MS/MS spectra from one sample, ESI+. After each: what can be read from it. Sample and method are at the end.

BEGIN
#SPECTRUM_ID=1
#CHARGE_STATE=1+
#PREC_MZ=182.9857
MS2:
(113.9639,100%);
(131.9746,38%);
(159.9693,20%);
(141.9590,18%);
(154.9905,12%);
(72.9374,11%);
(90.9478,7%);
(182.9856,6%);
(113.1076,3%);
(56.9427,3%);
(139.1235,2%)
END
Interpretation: Likely inorganic or metal-containing ion. Retention time: 315 s.

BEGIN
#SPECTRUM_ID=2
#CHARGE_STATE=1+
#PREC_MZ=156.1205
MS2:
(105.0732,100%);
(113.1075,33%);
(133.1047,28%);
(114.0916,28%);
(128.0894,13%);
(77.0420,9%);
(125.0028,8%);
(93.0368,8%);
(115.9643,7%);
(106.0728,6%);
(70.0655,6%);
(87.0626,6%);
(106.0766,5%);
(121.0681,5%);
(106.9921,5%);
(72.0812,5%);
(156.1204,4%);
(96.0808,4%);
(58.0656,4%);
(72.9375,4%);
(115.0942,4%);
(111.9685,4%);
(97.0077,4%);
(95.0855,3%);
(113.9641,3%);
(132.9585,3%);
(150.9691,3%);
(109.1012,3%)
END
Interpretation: Losses from the precursor: C2H4 to 128.0894. Retention time: 307 s.

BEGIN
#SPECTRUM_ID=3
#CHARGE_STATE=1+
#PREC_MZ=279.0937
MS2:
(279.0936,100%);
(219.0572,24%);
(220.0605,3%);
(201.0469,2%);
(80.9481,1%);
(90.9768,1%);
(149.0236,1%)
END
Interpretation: Best ion formula, uncertain: C18H16OP+. Retention time: 313 s.

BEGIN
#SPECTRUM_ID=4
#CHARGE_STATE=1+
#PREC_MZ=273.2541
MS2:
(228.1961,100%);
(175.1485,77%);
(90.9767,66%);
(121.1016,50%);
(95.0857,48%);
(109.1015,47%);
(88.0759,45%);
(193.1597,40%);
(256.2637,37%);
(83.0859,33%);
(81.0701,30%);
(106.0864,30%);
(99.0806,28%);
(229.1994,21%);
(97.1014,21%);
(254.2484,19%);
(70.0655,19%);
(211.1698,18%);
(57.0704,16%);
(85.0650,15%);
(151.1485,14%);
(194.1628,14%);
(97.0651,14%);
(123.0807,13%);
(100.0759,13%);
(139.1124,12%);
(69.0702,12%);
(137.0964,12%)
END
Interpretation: Losses from the precursor: C2H7N to 228.1961. By mass alone: 151.1485 C11H19+, 109.1015 C8H13+, 106.0864 C4H12NO2+, 100.0759 C5H10NO+, 99.0806 C6H11O+, 97.1014 C7H13+, 95.0857 C7H11+, 88.0759 C4H10NO+, 85.0650 C5H9O+, 83.0859 C6H11+, 81.0701 C6H9+, 70.0655 C4H8N+, 69.0702 C5H9+, 57.0704 C4H9+. Retention time: 311 s.

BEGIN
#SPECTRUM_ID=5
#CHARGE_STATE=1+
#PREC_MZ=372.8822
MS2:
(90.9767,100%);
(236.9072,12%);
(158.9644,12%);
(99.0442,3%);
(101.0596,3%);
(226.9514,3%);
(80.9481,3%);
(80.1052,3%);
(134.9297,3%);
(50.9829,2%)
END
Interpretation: Likely inorganic or metal-containing ion. Retention time: 310 s.

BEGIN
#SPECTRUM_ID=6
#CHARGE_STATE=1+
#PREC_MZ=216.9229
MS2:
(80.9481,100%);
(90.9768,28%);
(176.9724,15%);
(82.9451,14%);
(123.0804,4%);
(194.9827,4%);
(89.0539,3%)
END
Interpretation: Likely salt cluster ion: C2O2ClF3Na3+. Retention time: 314 s.

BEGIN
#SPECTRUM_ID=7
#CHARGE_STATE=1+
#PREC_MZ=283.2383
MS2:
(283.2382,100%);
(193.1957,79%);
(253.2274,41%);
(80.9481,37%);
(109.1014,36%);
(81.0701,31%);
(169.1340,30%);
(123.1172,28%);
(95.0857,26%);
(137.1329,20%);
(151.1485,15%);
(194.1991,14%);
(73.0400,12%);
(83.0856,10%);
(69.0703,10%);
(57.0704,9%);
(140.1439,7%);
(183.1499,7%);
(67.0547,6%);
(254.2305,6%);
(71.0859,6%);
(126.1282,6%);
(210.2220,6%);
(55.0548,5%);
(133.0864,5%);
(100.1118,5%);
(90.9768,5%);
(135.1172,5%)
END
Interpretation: Likely formula C16H30N2O2 ([M+H]+, ion C16H31N2O2+). Retention time: 314 s.
Fragment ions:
  55.0548 C4H7+
  57.0704 C4H9+
  67.0547 C5H7+
  69.0703 C5H9+
  71.0859 C5H11+
  73.0400 C2H5N2O+
  81.0701 C6H9+
  83.0856 C6H11+
  95.0857 C7H11+
  100.1118 C6H14N+
  109.1014 C8H13+
  123.1172 C9H15+
  126.1282 C8H16N+
  135.1172 C10H15+
  137.1329 C10H17+
  140.1439 C9H18N+
  151.1485 C11H19+
  169.1340 C9H17N2O+
  183.1499 C10H19N2O+
  193.1957 C14H25+ loss of C2H6N2O2
  210.2220 C14H28N+ loss of C2H3NO2
  253.2274 C15H29N2O+ loss of CH2O
  283.2382 C16H31N2O2+ precursor

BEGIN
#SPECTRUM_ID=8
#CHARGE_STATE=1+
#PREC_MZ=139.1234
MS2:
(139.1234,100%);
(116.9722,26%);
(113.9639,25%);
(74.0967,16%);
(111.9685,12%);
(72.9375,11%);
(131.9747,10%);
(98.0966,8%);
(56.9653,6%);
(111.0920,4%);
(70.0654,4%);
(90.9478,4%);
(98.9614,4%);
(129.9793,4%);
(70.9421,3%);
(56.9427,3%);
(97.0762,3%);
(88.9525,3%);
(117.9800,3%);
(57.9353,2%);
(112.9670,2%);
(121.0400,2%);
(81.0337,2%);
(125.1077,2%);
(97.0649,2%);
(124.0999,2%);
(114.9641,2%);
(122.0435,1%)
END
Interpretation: Best ion formula, uncertain: C8H15N2+. The call may need more than this one scan. Retention time: 307 s.

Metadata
Mass spectrometer: Q Exactive
Sample: run type: blank
Title: Nicotine Feeding Response Metabolomics
